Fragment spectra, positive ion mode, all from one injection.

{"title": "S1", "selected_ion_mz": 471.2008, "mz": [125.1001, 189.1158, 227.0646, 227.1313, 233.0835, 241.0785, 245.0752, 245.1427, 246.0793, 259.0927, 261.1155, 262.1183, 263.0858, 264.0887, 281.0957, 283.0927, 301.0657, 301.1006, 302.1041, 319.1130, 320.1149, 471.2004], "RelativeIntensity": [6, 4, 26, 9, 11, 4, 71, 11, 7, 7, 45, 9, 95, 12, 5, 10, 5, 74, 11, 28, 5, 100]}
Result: Tentative composition C24H32NaO8+. This scan alone may not settle the call. Much of the strong signal is not assigned to this ion. It comes off at 291 s.

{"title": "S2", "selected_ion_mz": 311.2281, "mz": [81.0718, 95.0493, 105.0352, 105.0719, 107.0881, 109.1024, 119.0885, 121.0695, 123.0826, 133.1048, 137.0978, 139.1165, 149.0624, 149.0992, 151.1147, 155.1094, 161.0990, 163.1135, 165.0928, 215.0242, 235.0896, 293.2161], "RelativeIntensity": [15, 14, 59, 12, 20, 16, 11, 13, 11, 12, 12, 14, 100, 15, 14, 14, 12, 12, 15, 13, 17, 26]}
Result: Losses from the precursor: H2O to 293.2161. Small ions: 109.1024 C8H13+, 81.0718 C6H9+. It comes off at 295 s.

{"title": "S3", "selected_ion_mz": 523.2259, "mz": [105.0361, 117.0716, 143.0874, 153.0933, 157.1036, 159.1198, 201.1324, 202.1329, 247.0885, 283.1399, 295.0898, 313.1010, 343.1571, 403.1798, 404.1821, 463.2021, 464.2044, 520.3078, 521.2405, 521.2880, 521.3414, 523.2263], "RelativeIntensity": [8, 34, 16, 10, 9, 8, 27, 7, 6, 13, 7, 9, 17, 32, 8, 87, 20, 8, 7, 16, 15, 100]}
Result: Losses from the precursor: C2H4O2 to 463.2021. It comes off at 300 s.

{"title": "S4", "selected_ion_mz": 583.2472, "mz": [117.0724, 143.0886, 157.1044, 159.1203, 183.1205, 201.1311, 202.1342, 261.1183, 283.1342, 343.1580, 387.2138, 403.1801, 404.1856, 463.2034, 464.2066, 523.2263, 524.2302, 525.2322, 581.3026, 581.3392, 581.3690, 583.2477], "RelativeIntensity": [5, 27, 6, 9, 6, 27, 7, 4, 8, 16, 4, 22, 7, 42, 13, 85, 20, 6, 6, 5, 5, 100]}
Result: Losses from the precursor: C2H4O2 to 523.2263, C6H12O6 to 403.1801. It comes off at 300 s.

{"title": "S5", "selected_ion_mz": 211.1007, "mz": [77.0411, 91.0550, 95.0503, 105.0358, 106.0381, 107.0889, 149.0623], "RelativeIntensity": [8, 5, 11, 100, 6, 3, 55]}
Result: Ranked ion formulas (unconfirmed): C8H19O4S+, score 0.61. If right, neutral C8H18O4S, [M+H]+. Under C8H19O4S+: main product ions: 149.0623 C6H13O2S+, 105.0358 C4H9OS+, 95.0503 C6H7O+, 91.0550 C7H7+, 77.0411 C3H9S+. It comes off at 304 s.

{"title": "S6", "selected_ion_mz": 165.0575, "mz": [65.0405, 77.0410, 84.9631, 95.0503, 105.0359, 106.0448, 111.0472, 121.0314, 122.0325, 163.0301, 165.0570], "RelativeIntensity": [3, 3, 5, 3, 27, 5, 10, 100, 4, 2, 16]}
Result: Losses from the precursor: C2H4O2 to 105.0359. Ranked ion formulas (unconfirmed): C6H13O3S+, score 0.66. If right, neutral C6H12O3S, [M+H]+. Under C6H13O3S+: main product ions: 121.0314 C4H9O2S+, 105.0359 C4H9OS+. It comes off at 307 s.

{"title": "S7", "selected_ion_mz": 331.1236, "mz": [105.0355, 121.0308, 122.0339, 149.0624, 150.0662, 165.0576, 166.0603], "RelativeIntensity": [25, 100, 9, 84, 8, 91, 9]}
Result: Ranked ion formulas (unconfirmed): C16H19N4O2S+, score 0.43. It comes off at 307 s.

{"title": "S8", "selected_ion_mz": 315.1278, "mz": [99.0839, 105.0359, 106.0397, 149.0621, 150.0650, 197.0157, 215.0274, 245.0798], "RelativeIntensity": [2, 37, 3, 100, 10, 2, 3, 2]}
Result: Ranked ion formulas (unconfirmed): C16H19N4OS+, score 0.29. It comes off at 310 s.

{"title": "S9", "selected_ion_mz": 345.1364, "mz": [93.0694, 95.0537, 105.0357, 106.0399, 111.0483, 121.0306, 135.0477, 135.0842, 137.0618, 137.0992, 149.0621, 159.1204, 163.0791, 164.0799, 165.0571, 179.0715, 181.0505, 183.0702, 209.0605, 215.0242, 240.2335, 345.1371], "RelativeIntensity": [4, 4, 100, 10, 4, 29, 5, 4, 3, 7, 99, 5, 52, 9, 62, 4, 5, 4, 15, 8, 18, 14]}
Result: C19H21O6+; most likely C19H20O6 as [M+H]+. No structure assigned. Much of the strong signal is not assigned to this ion. It comes off at 313 s.

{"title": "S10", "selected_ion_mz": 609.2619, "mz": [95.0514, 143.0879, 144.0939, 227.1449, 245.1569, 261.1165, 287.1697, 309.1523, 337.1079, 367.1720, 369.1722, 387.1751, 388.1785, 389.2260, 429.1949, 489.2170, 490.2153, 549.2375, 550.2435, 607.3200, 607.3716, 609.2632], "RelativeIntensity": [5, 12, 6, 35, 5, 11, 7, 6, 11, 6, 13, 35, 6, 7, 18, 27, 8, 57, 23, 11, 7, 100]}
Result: Losses from the precursor: C2H4O2 to 549.2375, C6H12O6 to 429.1949. It comes off at 315 s.

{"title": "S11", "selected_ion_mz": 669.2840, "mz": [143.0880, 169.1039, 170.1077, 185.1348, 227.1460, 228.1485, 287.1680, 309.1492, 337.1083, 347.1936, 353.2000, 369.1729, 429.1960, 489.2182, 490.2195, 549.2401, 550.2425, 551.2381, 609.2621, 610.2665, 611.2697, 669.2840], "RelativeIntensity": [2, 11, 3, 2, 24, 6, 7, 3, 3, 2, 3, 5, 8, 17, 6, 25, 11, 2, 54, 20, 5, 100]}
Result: Losses from the precursor: C2H4O2 to 609.2621, C6H12O6 to 489.2182. It comes off at 316 s.

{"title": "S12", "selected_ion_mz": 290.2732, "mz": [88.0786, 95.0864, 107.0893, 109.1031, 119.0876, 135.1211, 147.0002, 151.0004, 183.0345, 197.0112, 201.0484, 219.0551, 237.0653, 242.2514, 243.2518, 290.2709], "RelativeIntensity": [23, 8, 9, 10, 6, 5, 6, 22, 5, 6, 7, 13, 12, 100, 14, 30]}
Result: Not annotated. It comes off at 324 s.

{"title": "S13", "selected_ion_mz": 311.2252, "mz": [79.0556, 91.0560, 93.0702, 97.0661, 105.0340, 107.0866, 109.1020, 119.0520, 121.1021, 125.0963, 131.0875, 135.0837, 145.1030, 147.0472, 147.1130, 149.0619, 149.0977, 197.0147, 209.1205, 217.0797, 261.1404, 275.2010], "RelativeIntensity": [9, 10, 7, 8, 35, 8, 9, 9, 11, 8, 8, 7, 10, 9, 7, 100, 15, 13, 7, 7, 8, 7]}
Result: Ion formula C18H31O4+; adduct and structure open. This scan alone may not settle the call. (p = 0.95). It comes off at 327 s.
Peak assignments: 275.2010 = C18H27O2+ loss of 2 H2O | 149.0977 = C10H13O+ | 149.0619 = C9H9O2+ | 145.1030 = C11H13+ | 131.0875 = C10H11+ | 125.0963 = C8H13O+ | 121.1021 = C9H13+ | 109.1020 = C8H13+ | 107.0866 = C8H11+ | 105.0340 = C7H5O+ | 97.0661 = C6H9O+ | 93.0702 = C7H9+ | 91.0560 = C7H7+ | 79.0556 = C6H7+

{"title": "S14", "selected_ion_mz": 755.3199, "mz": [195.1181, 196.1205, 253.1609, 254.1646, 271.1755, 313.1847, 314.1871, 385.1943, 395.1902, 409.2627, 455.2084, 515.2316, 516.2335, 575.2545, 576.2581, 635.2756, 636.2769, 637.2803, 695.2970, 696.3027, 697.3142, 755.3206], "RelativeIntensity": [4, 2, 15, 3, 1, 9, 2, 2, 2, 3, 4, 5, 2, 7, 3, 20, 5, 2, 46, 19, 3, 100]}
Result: Tentative composition C34H52NaO17+. (p = 0.67). It comes off at 330 s.
Peak assignments: 409.2627 = C23H37O6+ | 313.1847 = C13H29O8+ | 253.1609 = C18H21O+ | 195.1181 = C15H15+

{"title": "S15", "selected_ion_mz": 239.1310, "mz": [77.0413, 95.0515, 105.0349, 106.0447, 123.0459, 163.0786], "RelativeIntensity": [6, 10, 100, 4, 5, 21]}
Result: C13H19O4+; most likely C13H18O4 as [M+H]+. No structure assigned. This scan alone may not settle the call. (p = 0.78). It comes off at 330 s.
Candidates for C13H18O4 [M+H]+, with the chance of each: 1-(2-hydroxypropoxy)propan-2-yl benzoate, CC(O)COCC(C)OC(=O)c1ccccc1 (0.09) | 3-(3-hydroxypropoxy)propyl benzoate, O=C(OCCCOCCCO)c1ccccc1 (0.07) | 2-(2-hydroxypropoxy)propyl benzoate, CC(O)COC(C)COC(=O)c1ccccc1 (0.05) | 1-(1-hydroxypropan-2-yloxy)propan-2-yl benzoate, CC(CO)OCC(C)OC(=O)c1ccccc1 (0.04) | 2-(1-hydroxypropan-2-yloxy)propyl benzoate, CC(CO)OC(C)COC(=O)c1ccccc1 (0.03) | not listed (0.72)
Peak assignments: 123.0459 = C7H7O2+ | 105.0349 = C7H5O+

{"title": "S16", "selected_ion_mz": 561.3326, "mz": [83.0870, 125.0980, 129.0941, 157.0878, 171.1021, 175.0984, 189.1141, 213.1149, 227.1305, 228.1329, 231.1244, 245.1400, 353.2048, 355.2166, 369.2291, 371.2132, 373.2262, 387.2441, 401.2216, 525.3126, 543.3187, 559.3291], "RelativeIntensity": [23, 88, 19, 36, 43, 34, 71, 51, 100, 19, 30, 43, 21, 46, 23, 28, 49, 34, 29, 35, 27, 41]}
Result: Tentative composition C28H49O11+. It comes off at 331 s.
Peak assignments: 543.3187 = C28H47O10+ loss of H2O | 525.3126 = C28H45O9+ loss of 2 H2O | 401.2216 = C20H33O8+ | 373.2262 = C19H33O7+ | 369.2291 = C20H33O6+ | 245.1400 = C12H21O5+ | 231.1244 = C11H19O5+ | 227.1305 = C12H19O4+ | 213.1149 = C11H17O4+ | 189.1141 = C9H17O4+ | 175.0984 = C8H15O4+ | 171.1021 = C9H15O3+ | 157.0878 = C8H13O3+ | 125.0980 = C8H13O+ | 83.0870 = C6H11+

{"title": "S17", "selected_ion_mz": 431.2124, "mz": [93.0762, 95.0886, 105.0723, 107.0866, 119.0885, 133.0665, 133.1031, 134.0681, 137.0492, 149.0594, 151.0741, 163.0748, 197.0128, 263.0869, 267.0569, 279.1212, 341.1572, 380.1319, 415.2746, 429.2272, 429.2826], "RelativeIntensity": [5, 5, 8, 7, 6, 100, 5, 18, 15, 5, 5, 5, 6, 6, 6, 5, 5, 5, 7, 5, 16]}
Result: Tentative composition C24H31O7+. This scan alone may not settle the call. (p = 0.62). It comes off at 332 s.
Peak assignments: 279.1212 = C15H19O5+ | 163.0748 = C10H11O2+ | 151.0741 = C9H11O2+ | 149.0594 = C9H9O2+ | 133.1031 = C10H13+ | 133.0665 = C9H9O+ | 107.0866 = C8H11+

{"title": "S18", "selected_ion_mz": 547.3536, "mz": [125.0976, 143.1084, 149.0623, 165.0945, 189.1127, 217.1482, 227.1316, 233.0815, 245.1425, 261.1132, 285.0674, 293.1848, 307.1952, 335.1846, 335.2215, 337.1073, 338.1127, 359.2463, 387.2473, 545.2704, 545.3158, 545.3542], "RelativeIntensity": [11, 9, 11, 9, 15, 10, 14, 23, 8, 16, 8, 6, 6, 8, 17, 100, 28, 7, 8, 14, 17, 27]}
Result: Tentative composition C28H51O10+. This scan alone may not settle the call. Much of the strong signal is not assigned to this ion. It comes off at 337 s.

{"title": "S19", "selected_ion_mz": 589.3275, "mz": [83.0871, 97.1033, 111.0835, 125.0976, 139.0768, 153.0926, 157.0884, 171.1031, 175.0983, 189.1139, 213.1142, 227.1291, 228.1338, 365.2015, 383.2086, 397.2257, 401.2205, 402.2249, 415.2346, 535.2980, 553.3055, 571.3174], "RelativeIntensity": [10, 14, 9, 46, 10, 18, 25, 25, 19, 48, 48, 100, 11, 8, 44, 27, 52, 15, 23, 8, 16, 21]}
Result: Tentative composition C29H49O12+. Another ion of the same compound would help confirm this. (p = 0.77). It comes off at 337 s.
Peak assignments: 571.3174 = C29H47O11+ loss of H2O | 553.3055 = C29H45O10+ loss of 2 H2O | 415.2346 = C21H35O8+ | 401.2205 = C20H33O8+ | 397.2257 = C21H33O7+ | 383.2086 = C20H31O7+ | 227.1291 = C12H19O4+ | 213.1142 = C11H17O4+ | 189.1139 = C9H17O4+ | 175.0983 = C8H15O4+ | 171.1031 = C9H15O3+ | 153.0926 = C9H13O2+ | 139.0768 = C8H11O2+ | 125.0976 = C8H13O+ | 83.0871 = C6H11+

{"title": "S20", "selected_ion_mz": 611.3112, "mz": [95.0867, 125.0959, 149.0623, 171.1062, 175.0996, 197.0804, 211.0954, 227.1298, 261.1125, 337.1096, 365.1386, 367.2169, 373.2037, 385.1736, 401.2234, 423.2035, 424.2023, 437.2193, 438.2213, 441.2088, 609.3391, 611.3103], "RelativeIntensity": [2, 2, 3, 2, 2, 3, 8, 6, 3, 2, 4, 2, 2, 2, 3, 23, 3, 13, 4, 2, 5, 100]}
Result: Tentative composition C29H48NaO12+. It comes off at 338 s.
Peak assignments: 611.3103 = C29H48NaO12+ precursor | 385.1736 = C15H29O11+ | 365.1386 = C13H26NaO10+ | 337.1096 = C11H22NaO10+ | 227.1298 = C12H19O4+ | 125.0959 = C8H13O+ | 95.0867 = C7H11+

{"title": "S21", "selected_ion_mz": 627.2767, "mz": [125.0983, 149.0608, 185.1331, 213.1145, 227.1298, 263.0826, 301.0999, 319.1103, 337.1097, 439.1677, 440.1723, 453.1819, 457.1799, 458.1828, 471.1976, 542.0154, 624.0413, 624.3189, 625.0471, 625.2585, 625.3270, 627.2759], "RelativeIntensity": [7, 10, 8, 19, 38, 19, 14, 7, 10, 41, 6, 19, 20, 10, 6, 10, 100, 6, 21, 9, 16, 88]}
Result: Tentative composition C29H48KO12+. Another ion of the same compound would help confirm this. It comes off at 338 s.

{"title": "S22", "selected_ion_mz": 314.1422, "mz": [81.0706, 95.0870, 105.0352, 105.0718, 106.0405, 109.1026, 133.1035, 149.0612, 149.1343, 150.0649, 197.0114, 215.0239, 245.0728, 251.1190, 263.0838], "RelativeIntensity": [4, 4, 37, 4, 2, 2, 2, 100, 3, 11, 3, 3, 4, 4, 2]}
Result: Tentative composition C18H20NO4+. This scan alone may not settle the call. (p = 0.72). It comes off at 338 s.
Peak assignments: 149.0612 = C9H9O2+ | 105.0718 = C8H9+ | 105.0352 = C7H5O+

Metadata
Organism or sample type: Homo sapiens
Instrument: maXis
Preparation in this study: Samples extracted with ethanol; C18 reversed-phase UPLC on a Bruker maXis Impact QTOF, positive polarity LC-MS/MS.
Clinical group: healthy late preterm infant
Material: oral cavity swab
Method: C18 RP-UPLC maXis Impact positive mode
Keywords: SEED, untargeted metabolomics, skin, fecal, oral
